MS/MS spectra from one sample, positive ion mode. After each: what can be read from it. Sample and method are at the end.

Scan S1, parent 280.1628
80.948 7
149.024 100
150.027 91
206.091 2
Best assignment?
Ion C16H23O4+, likely [M+H]+ of C16H22O4; structure open. Likely class: Benzene and substituted derivatives. What was isolated is the M+1 isotope of that ion. Estimated probability 0.71. Retention time: 2 s. Collision energy 30.

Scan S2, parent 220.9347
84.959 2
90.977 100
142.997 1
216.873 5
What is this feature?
Reads as inorganic or metal-containing ion. Estimated probability 0.65. Retention time: 10 s. Collision energy 30.

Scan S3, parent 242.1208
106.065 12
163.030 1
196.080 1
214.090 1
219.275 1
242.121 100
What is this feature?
Ion C12H20NO2S+, likely [M+H]+ of C12H19NO2S; structure open. A better scan would help confirm this. Estimated probability 0.70. Retention time: 9 s. Collision energy 30.
Annotated peaks: 242.121 precursor | 214.090 C10H16NO2S+ | 196.080 C10H14NOS+ | 106.065 C7H8N+

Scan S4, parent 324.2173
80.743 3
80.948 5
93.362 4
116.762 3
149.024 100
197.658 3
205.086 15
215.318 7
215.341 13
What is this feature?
Ion C18H30NO4+, likely [M+NH4]+ of C18H26O4; structure open. Likely class: Benzene and substituted derivatives. Estimated probability 0.98. Retention time: 9 s. Collision energy 30.
Chance of each structure for C18H26O4 [M+NH4]+: 1-O-butyl 2-O-hexyl benzene-1,2-dicarboxylate, CCCCCCOC(=O)c1ccccc1C(=O)OCCCC, p=0.12 | something else, p=0.88
Annotated peaks: 149.024 C8H5O3+

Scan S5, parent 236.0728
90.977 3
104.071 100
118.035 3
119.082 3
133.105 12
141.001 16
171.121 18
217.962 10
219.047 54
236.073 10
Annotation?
Precursor loses NH3 to 219.047. Small ions: 104.071 C4H10NO2+. Retention time: 10 s. Collision energy 30.

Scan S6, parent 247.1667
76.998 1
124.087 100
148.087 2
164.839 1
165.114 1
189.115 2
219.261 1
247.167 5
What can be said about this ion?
Tentative composition C12H19N6+. Estimated probability 0.74. Retention time: 6 s. Collision energy 30.
Annotated peaks: 247.167 precursor | 124.087 C6H10N3+

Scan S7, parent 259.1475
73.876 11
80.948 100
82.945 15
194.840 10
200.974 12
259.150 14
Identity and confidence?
Tentative composition C12H23N2O2S+. This ion alone may not settle the call. Retention time: 2 s. Collision energy 30.

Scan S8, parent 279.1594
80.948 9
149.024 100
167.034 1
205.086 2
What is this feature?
Ion C16H23O4+, likely [M+H]+ of C16H22O4; structure open. Estimated probability 0.77. Retention time: 11 s. Collision energy 30.
Chance of each structure for C16H22O4 [M+H]+: Dibutyl phthalate, CCCCOC(=O)c1ccccc1C(=O)OCCCC, p=0.41 | Diisobutyl phthalate, CC(C)COC(=O)c1ccccc1C(=O)OCC(C)C, p=0.04 | Octyl hydrogen phthalate, CCCCCCCCOC(=O)c1ccccc1C(=O)O, p=0.03 | something else, p=0.52
Annotated peaks: 149.024 C8H5O3+

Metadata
Source: Arabidopsis thaliana
Instrument: Thermo Q Exactive HF hybrid Orbitrap
Method: lipidomics, CSH C18, positive mode
Material: plant tissue
Project: Arabidopsis Nit1 knockout metabolomics
